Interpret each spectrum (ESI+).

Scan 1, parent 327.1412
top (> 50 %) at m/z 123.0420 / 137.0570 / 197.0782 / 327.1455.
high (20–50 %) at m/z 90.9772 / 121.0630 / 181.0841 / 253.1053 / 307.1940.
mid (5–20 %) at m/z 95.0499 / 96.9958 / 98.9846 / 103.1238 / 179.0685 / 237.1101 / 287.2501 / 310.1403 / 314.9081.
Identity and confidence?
Likely formula C14H24O7 ([M+Na]+, ion C14H24NaO7+). Estimated probability 0.82. Eluted at 776 s.
Assigned peaks: m/z 95.0499 C6H7O+; m/z 121.0630 C6H10NaO+; m/z 123.0420 C5H8NaO2+; m/z 137.0570 C6H10NaO2+; m/z 179.0685 C8H12NaO3+; m/z 181.0841 C8H14NaO3+; m/z 237.1101 C11H18NaO4+ (C3H6O3 lost); m/z 253.1053 C11H18NaO5+ (C3H6O2 lost); m/z 327.1455 C14H24NaO7+ precursor

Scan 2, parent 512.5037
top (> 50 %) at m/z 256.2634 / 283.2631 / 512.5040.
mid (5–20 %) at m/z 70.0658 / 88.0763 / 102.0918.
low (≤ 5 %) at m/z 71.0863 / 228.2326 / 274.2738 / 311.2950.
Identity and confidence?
Composition C32H66NO3+; not identified further. Eluted at 784 s.

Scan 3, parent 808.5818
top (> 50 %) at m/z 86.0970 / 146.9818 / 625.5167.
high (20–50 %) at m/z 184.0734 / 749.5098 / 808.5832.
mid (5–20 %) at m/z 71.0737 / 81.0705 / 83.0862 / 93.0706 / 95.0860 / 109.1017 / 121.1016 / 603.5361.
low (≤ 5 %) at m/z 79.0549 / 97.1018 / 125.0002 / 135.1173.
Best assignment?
Likely formula C44H84NO8P ([M+Na]+, ion C44H84NNaO8P+). Estimated probability 0.71. Eluted at 784 s.
Assigned peaks: m/z 79.0549 C6H7+; m/z 81.0705 C6H9+; m/z 83.0862 C6H11+; m/z 86.0970 C5H12N+; m/z 93.0706 C7H9+; m/z 95.0860 C7H11+; m/z 97.1018 C7H13+; m/z 109.1017 C8H13+; m/z 121.1016 C9H13+; m/z 135.1173 C10H15+; m/z 146.9818 C2H5NaO4P+; m/z 808.5832 C44H84NNaO8P+ precursor

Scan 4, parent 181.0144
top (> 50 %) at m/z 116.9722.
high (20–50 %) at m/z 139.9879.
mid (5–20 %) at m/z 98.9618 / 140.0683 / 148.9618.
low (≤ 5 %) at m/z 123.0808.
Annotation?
Likely inorganic or metal-containing ion. Estimated probability 0.80. Eluted at 788 s.

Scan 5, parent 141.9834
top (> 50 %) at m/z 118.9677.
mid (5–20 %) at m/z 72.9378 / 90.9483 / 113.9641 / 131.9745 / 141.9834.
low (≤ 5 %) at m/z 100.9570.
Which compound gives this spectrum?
Likely inorganic or metal-containing ion. Estimated probability 0.80. Eluted at 787 s.

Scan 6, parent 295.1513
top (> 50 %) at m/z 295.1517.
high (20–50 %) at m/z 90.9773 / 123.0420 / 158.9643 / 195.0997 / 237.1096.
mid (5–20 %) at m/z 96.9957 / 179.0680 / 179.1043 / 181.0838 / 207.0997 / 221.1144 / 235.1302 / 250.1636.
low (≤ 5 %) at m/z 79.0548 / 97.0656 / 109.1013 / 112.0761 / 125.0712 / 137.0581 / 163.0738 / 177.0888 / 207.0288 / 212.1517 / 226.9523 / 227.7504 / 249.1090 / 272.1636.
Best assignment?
Tentative composition C14H24NaO5+. Eluted at 781 s.

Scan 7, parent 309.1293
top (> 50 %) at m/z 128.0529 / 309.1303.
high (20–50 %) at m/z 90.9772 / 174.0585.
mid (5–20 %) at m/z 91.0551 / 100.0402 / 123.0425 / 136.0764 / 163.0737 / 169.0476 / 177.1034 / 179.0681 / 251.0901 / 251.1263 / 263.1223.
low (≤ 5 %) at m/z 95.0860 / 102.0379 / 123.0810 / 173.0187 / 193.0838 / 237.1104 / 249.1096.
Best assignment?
No confident formula. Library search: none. Eluted at 790 s.

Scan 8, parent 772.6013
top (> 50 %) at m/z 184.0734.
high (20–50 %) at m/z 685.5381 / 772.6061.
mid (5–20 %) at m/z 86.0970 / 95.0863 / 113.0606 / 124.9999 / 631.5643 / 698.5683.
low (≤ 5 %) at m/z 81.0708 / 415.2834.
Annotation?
No confident formula. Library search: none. Eluted at 788 s.

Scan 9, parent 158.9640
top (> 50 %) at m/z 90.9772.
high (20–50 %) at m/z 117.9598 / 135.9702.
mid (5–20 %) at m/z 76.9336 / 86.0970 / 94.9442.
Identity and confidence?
Likely inorganic or metal-containing ion. Estimated probability 0.80. Eluted at 781 s.

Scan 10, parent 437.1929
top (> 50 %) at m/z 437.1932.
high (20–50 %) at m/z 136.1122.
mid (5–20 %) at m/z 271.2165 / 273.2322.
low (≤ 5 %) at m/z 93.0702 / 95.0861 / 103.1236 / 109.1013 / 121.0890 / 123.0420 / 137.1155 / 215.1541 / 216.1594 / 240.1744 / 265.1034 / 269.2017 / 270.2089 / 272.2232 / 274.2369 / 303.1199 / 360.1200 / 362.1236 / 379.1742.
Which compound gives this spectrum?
No confident formula. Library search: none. Eluted at 777 s.

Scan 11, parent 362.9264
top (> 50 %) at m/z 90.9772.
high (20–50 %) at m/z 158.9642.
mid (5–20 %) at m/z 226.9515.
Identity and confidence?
Likely inorganic or metal-containing ion. Estimated probability 0.80. Eluted at 780 s.

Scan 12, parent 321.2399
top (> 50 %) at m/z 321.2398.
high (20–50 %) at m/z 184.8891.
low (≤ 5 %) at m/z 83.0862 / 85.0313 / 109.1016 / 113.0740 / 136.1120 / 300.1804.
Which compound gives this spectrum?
Tentative composition C18H34NaO3+. This scan alone may not settle the call. Eluted at 788 s.

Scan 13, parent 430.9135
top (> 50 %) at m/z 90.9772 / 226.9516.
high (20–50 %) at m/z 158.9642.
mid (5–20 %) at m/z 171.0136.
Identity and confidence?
Reads as salt cluster ion (C6H6O12Na7+). Estimated probability 0.84. Eluted at 778 s.

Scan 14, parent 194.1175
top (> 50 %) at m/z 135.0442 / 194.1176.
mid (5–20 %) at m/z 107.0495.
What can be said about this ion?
[M]+ of C11H16NO2; a weak lead is (4-carboxyphenyl)methyl-trimethylazanium, C[N+](C)(C)Cc1ccc(C(=O)O)cc1 or something close to it. Estimated probability 0.52. Eluted at 785 s.
Assigned peaks: m/z 107.0495 C7H7O+ (C4H9NO lost); m/z 135.0442 C8H7O2+ (C3H9N lost); m/z 194.1176 C11H16NO2+ precursor
Candidates for C11H16NO2 [M]+, with the chance of each: 49% (4-carboxyphenyl)methyl-trimethylazanium, C[N+](C)(C)Cc1ccc(C(=O)O)cc1; 6% (3-carboxyphenyl)methyl-trimethylazanium, C[N+](C)(C)Cc1cccc(C(=O)O)c1; 45% none of these

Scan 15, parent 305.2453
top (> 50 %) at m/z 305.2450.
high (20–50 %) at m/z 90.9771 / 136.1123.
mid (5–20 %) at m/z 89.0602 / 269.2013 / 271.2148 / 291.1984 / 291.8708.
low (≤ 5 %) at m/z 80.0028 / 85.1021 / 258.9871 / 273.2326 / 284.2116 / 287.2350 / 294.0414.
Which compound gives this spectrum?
Composition C18H34NaO2+; not identified further. Another ion of the same compound would help confirm this. Eluted at 780 s.

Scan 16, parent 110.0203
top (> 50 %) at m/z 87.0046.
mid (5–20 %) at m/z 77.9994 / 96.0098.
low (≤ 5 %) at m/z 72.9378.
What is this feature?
Reads as magnesium adduct ion (MgC2H4N3O+). This scan alone may not settle the call. Estimated probability 0.90. Eluted at 785 s.

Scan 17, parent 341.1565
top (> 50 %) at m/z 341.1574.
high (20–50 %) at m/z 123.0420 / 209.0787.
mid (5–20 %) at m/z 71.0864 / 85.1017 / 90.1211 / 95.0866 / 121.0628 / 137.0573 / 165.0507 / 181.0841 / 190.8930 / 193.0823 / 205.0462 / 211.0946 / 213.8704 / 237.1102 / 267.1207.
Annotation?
Likely formula C15H26O7 ([M+Na]+, ion C15H26NaO7+). Estimated probability 0.77. Eluted at 777 s.
Assigned peaks: m/z 71.0864 C5H11+; m/z 85.1017 C6H13+; m/z 95.0866 C7H11+; m/z 121.0628 C6H10NaO+; m/z 123.0420 C5H8NaO2+; m/z 137.0573 C6H10NaO2+; m/z 181.0841 C8H14NaO3+; m/z 209.0787 C9H14NaO4+; m/z 211.0946 C9H16NaO4+; m/z 237.1102 C11H18NaO4+; m/z 267.1207 C12H20NaO5+ (C3H6O2 lost); m/z 341.1574 C15H26NaO7+ precursor

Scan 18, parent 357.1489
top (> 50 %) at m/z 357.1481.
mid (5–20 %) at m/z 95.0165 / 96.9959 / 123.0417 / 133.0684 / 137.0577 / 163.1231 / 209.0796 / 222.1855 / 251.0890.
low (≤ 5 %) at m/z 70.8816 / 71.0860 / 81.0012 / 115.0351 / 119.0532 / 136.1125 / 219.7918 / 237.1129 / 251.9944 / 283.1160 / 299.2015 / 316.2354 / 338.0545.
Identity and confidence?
No confident formula. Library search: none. Eluted at 782 s.

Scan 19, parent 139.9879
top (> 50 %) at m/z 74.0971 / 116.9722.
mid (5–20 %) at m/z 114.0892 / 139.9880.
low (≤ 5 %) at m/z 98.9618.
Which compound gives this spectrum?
Likely inorganic or metal-containing ion. Estimated probability 0.80. Eluted at 780 s.

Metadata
MS platform: Q Exactive
Run type: blank
Project: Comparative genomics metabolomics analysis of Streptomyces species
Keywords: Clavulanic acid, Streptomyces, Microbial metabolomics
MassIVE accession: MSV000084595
